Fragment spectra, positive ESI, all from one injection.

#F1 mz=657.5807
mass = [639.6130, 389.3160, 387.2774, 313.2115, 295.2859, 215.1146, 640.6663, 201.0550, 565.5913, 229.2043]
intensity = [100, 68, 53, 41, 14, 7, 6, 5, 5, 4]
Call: Ion formula C43H77O4+; adduct and structure open. This scan alone may not settle the call. Much of the strong signal is not assigned to this ion. Observed at 64.1 min.

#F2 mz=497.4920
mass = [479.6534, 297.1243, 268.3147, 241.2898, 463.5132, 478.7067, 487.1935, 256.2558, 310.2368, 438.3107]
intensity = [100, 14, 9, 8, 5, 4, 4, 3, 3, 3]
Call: Tentative composition C32H65O3+. This scan alone may not settle the call. Much of the strong signal is not assigned to this ion. Observed at 63.9 min.

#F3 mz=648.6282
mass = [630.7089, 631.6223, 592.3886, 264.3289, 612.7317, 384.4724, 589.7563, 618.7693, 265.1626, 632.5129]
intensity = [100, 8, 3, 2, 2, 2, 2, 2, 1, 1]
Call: Tentative composition C42H82NO3+. This scan alone may not settle the call. Much of the strong signal is not assigned to this ion. Observed at 63.9 min.

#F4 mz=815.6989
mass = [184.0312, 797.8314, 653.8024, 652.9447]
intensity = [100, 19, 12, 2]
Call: Probably SM 42:1;O2, C47H95N2O6P, as [M+H]+. Observed at 64.1 min.

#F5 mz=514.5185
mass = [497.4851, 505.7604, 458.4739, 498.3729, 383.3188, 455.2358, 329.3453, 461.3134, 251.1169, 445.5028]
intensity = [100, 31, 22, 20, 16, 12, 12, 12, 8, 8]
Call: Tentative composition C32H68NO3+. This scan alone may not settle the call. Observed at 63.9 min.

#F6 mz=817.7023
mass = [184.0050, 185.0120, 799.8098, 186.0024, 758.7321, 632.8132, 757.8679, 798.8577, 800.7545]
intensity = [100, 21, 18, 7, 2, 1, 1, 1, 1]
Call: Tentative composition C47H96N2O6P+. What was isolated is the M+2 isotope of that ion. Observed at 64.1 min.

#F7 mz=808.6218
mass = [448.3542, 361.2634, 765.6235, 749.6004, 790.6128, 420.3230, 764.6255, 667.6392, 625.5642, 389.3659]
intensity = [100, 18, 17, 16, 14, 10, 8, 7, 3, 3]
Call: Mass differences fit H2O to 790.6128. Ion formula C47H87NO7P+; adduct and structure open. Likely class: Glycerophospholipids. This scan alone may not settle the call. Observed at 64.0 min.

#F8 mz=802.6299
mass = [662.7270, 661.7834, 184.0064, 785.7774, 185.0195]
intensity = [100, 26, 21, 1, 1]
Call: Ion formula C45H89NO8P+; adduct and structure open. This scan alone may not settle the call. Much of the strong signal is not assigned to this ion. Observed at 64.2 min.

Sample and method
Organism or sample type: Homo sapiens
Acquired on: LTQ Orbitrap Velos
Study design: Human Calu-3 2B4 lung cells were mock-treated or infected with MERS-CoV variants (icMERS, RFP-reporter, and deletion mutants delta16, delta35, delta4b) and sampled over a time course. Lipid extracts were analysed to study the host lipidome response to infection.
Method: lipidomics, positive mode
Material: Calu-3 2B4 cells
Treatment: MERS-CoV expressing RFP infection
Time: 3 hours
Project: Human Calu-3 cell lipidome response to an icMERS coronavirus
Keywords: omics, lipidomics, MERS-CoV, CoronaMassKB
